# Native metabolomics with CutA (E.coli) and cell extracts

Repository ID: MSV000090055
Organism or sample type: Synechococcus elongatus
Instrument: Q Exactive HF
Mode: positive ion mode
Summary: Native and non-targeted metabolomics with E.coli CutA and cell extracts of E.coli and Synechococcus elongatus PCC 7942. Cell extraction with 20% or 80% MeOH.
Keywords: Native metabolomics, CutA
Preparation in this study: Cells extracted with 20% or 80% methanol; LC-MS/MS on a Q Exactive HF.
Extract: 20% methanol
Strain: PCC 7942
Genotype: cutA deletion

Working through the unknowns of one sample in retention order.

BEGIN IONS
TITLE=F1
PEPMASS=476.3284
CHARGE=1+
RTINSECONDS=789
57.0705 24 C4H9+
74.0972 13
95.0492 5
202.2138 5
223.1411 5
225.0537 5
235.0515 48 C12H12O3P+
286.1392 6
291.1135 66
347.1768 100 C20H28O3P+
385.3284 5
390.1071 5
403.2391 24 C24H36O3P+
END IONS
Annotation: Tentatively bis(2,4-ditert-butylphenyl) hydrogen phosphite, CC(C)(C)c1ccc(OP(O)Oc2ccc(C(C)(C)C)cc2C(C)(C)C)c(C(C)(C)C)c1 (C28H43O3P, [M+NH4]+). Likely class: Benzene and substituted derivatives.
Possible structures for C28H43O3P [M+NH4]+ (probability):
55% bis(2,4-ditert-butylphenyl) hydrogen phosphite, CC(C)(C)c1ccc(OP(O)Oc2ccc(C(C)(C)C)cc2C(C)(C)C)c(C(C)(C)C)c1
45% other

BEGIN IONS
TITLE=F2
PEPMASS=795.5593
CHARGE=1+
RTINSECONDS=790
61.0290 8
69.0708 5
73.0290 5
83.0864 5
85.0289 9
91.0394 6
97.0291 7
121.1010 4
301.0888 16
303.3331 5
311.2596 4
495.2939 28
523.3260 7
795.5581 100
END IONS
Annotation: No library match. No formula scored well. By mass alone: 121.1010 C9H13+, 91.0394 C3H7O3+, 85.0289 C4H5O2+, 73.0290 C3H5O2+, 61.0290 C2H5O2+.

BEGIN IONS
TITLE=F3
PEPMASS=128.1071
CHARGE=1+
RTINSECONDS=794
55.0549 31 C4H7+
57.0705 6 C4H9+
58.0294 9 C2H4NO+
58.0658 100 C3H8N+
72.0814 39 C4H10N+
83.0860 43 C6H11+
85.0651 3
86.0969 2
128.1071 56 precursor
END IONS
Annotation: C7H14NO+; most likely C7H13NO as [M+H]+. No structure assigned.

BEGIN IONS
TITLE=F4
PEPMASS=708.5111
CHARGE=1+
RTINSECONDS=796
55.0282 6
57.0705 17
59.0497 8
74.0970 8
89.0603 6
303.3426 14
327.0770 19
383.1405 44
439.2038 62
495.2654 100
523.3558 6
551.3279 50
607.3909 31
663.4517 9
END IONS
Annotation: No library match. No formula scored well. By mass alone: 89.0603 C4H9O2+, 74.0970 C4H12N+, 59.0497 C3H7O+, 57.0705 C4H9+.

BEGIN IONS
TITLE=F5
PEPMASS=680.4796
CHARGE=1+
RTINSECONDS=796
57.0706 17 C4H9+
74.0968 7
94.9977 4
284.1586 5
327.0777 25 C18H16O4P+
383.1403 39 C22H24O4P+
439.2030 66 C26H32O4P+
483.5550 6
495.2657 100 C30H40O4P+
551.2517 5
551.3286 55 C34H48O4P+
607.3900 33
663.4453 9
END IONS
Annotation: Tentatively Tris(2,4-di-tert-butylphenyl)phosphate, CC(C)(C)c1ccc(OP(=O)(Oc2ccc(C(C)(C)C)cc2C(C)(C)C)Oc2ccc(C(C)(C)C)cc2C(C)(C)C)c(C(C)(C)C)c1 (C42H63O4P, [M+NH4]+). Likely class: Organic phosphoric acids and derivatives.
Possible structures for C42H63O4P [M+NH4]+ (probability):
62% Tris(2,4-di-tert-butylphenyl)phosphate, CC(C)(C)c1ccc(OP(=O)(Oc2ccc(C(C)(C)C)cc2C(C)(C)C)Oc2ccc(C(C)(C)C)cc2C(C)(C)C)c(C(C)(C)C)c1
38% other

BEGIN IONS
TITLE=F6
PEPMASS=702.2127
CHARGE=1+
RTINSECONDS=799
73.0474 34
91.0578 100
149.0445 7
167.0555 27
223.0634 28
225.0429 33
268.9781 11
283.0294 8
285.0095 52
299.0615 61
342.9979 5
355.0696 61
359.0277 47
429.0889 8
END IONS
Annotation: Reads as siloxane background ion.

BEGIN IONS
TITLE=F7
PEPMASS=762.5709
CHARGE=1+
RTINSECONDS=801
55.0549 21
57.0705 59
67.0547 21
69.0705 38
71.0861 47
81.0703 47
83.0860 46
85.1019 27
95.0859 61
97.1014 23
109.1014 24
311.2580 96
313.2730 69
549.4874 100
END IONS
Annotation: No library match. No formula scored well. By mass alone: 109.1014 C8H13+, 97.1014 C7H13+, 95.0859 C7H11+, 83.0860 C6H11+, 81.0703 C6H9+, 71.0861 C5H11+, 69.0705 C5H9+, 67.0547 C5H7+, 57.0705 C4H9+.

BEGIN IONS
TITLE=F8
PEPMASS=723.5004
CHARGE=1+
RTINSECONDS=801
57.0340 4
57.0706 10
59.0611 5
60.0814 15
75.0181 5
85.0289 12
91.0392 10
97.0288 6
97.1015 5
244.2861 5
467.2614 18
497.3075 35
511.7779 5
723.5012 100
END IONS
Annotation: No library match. Ranked ion formulas (unconfirmed): C36H71N2O12+, score 0.12. By mass alone: 97.1015 C7H13+, 97.0288 C5H5O2+, 91.0392 C3H7O3+, 85.0289 C4H5O2+, 60.0814 C3H10N+, 57.0340 C3H5O+. Often a marker: 85.0289 (the acylcarnitine marker); isomers are possible.

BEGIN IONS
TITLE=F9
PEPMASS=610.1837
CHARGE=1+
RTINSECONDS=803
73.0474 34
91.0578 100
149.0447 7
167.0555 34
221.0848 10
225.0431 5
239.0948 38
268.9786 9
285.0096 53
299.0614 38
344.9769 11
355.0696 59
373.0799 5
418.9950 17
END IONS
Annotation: Reads as siloxane background ion.

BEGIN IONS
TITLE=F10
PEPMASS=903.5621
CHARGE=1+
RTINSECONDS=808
303.3404 6
464.2220 9 C31H30NO3+
491.2050 17 C27H29N3O6+•
537.2466 11 C29H35N3O7+•
547.2319 11 C30H33N3O7+•
550.2180 8
565.2438 100 C33H33N4O5+
581.2375 9
595.2533 11
607.2542 18 C35H35N4O6+
609.2318 8
610.2354 10
624.2574 78 C35H36N4O7+•
625.2653 52 C35H37N4O7+
END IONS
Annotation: [M+H]+ of C55H74N4O7; a weak lead is C=Cc1c(C)c2cc3nc(c4c5nc(cc6[nH]c(cc1[nH]2)c(C)c6CC)C(C)=C5C(=O)OC4(O)C(=O)OC)C(CCC(=O)OCC=C(C)CCCC(C)CCCC(C)CCCC(C)C)C3C or something close to it. A better scan would help confirm this.
Possible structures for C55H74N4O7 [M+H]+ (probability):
55% C=Cc1c(C)c2cc3nc(c4c5nc(cc6[nH]c(cc1[nH]2)c(C)c6CC)C(C)=C5C(=O)OC4(O)C(=O)OC)C(CCC(=O)OCC=C(C)CCCC(C)CCCC(C)CCCC(C)C)C3C
45% other

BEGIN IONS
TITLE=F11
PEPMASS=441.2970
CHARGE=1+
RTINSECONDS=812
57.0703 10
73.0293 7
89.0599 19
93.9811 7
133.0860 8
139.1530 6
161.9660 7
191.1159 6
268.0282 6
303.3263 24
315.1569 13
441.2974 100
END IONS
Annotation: Best ion formula, uncertain: C26H42NaO4+.

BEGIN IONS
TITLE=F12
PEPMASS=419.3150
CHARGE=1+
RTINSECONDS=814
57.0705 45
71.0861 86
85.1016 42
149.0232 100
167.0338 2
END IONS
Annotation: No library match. No formula scored well. By mass alone: 149.0232 C8H5O3+, 85.1016 C6H13+, 71.0861 C5H11+. Often a marker: 149.0232 (phthalate); isomers are possible.

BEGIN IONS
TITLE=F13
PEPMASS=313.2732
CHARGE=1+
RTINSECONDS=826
55.0549 9 C4H7+
57.0341 35 C3H5O+
57.0705 100 C4H9+
67.0548 15 C5H7+
69.0704 18 C5H9+
71.0861 74 C5H11+
81.0704 24 C6H9+
83.0860 23 C6H11+
85.1016 44 C6H13+
95.0859 36 C7H11+
97.1015 12 C7H13+
109.1014 18 C8H13+
257.2471 7 C16H33O2+
313.2730 50 precursor
END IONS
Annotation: Probably MG 16:0, C19H38O4, as [M+H-H2O]+.

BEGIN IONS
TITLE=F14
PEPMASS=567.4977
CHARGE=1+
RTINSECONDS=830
55.0549 29 C4H7+
57.0342 27 C3H5O+
57.0705 86 C4H9+
67.0548 36 C5H7+
69.0705 59 C5H9+
71.0861 67 C5H11+
81.0704 61 C6H9+
83.0860 60 C6H11+
85.1017 42 C6H13+
95.0859 68 C7H11+
97.1016 36 C7H13+
109.1014 32 C8H13+
311.2577 69 C19H35O3+
313.2734 100 C19H37O3+
END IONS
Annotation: C35H67O5+; most likely C35H66O5 as [M+H]+. No structure assigned.

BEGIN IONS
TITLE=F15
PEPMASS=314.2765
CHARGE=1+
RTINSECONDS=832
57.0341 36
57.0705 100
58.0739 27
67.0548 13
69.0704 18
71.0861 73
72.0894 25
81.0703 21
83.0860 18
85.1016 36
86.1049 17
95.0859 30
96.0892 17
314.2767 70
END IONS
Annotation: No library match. No formula scored well. By mass alone: 95.0859 C7H11+, 85.1016 C6H13+, 83.0860 C6H11+, 81.0703 C6H9+, 71.0861 C5H11+, 69.0704 C5H9+, 67.0548 C5H7+.

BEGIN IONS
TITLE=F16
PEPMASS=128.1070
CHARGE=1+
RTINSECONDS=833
55.0549 27 C4H7+
57.0705 9 C4H9+
58.0294 22 C2H4NO+
58.0658 97 C3H8N+
72.0814 76 C4H10N+
83.0860 42 C6H11+
86.0969 4 C5H12N+
89.9143 3
99.9278 3
107.9221 3
111.0918 4
121.9192 3
128.1071 100 precursor
END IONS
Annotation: C7H14NO+; most likely C7H13NO as [M+H]+. No structure assigned.

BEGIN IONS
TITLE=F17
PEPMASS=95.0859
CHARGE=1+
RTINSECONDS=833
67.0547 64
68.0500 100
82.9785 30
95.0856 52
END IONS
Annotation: The ion is C7H11+. May be an in-source fragment.

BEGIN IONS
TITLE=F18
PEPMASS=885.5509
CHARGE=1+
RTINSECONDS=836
65.9179 4
219.2596 15
247.7344 3
447.2165 3
459.2165 12 C29H31O5+
460.2233 8 C27H30N3O4+
461.2327 6 C29H33O5+
505.2165 6
519.2382 4
533.2542 100 C33H33N4O3+
592.2685 33
593.2750 76 C35H37N4O5+
867.5316 8
885.5461 10 precursor
END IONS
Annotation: C55H73N4O6+; most likely C55H72N4O6 as [M+H]+. No structure assigned.

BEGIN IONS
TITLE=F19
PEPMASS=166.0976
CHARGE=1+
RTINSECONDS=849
74.0603 4 C3H8NO+
118.8988 3
120.0811 5
124.0870 100 C6H10N3+
125.0712 6 C6H9N2O+
166.0972 23 precursor
END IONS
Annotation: C8H12N3O+; most likely C8H11N3O as [M+H]+. No structure assigned.

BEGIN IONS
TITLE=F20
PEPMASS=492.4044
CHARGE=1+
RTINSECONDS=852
57.0704 12 C4H9+
67.8854 3
74.0970 100
85.0452 2
219.2527 17
303.3153 4
319.7103 3
END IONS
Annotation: Best ion formula, uncertain: C30H54NO4+.

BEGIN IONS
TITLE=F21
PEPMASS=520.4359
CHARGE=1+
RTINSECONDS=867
57.0705 12 C4H9+
63.8972 5
74.0970 100 C4H12N+
215.0614 5
219.9574 30
END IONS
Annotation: Best ion formula, uncertain: C32H58NO4+.

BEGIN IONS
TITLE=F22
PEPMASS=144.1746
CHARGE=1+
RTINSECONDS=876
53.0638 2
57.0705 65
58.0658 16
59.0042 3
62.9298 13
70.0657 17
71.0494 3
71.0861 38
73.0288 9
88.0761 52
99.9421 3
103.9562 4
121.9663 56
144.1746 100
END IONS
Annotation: Best ion formula, uncertain: C9H22N+.

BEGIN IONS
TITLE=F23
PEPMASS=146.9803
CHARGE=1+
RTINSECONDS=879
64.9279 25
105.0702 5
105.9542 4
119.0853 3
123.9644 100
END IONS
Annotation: Reads as inorganic or metal-containing ion.

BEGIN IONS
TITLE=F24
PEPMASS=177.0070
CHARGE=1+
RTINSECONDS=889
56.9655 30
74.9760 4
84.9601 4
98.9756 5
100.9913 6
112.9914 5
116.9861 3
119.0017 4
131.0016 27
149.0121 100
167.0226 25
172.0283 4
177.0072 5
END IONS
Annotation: Probably not a sample metabolite as such: calcium adduct ion, CaC4H9O5+.

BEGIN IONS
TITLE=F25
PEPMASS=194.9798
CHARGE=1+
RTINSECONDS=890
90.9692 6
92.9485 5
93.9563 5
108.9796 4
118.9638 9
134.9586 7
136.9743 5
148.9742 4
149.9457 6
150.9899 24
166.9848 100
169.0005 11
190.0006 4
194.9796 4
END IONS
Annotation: Reads as inorganic or metal-containing ion.

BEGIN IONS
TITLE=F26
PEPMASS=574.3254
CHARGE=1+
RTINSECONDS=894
57.0705 54 C4H9+
67.0549 8 C5H7+
69.0704 11 C5H9+
71.0861 49 C5H11+
81.0703 26 C6H9+
83.0857 24 C6H11+
85.1017 26 C6H13+
95.0859 37 C7H11+
97.1017 13 C7H13+
109.1014 25 C8H13+
123.1169 14 C9H15+
239.2362 40
257.2473 10 C16H33O2+
313.2736 100 C19H37O3+
END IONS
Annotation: A weak lead: SQMG 16:0, C25H48O11S, [M+NH4]+.

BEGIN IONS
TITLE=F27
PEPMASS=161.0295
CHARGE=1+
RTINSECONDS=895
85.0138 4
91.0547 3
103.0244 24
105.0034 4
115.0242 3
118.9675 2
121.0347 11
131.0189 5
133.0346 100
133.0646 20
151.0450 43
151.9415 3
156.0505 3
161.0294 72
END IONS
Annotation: Probably not a sample metabolite as such: magnesium adduct ion, MgC4H9O5+. A better scan would help confirm this.

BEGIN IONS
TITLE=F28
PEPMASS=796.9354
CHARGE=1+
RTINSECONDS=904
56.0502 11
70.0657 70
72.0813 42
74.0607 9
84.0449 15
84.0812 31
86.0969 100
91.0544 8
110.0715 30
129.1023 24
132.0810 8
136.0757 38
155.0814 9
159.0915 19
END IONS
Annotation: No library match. No formula scored well. By mass alone: 159.0915 C10H11N2+, 155.0814 C7H11N2O2+, 136.0757 C8H10NO+, 132.0810 C9H10N+, 129.1023 C6H13N2O+, 110.0715 C5H8N3+, 91.0544 C7H7+, 86.0969 C5H12N+, 84.0812 C5H10N+, 84.0449 C4H6NO+, 74.0607 C3H8NO+, 72.0813 C4H10N+, 70.0657 C4H8N+. Often a marker: 159.0915 (tryptophan immonium), 136.0757 (tyrosine immonium), 110.0715 (histidine immonium); isomers are possible.

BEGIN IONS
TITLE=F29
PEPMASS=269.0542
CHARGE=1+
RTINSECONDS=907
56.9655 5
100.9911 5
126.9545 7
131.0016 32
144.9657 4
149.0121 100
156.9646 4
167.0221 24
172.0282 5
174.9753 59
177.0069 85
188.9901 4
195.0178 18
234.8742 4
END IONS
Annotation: Reads as metal adduct ion.
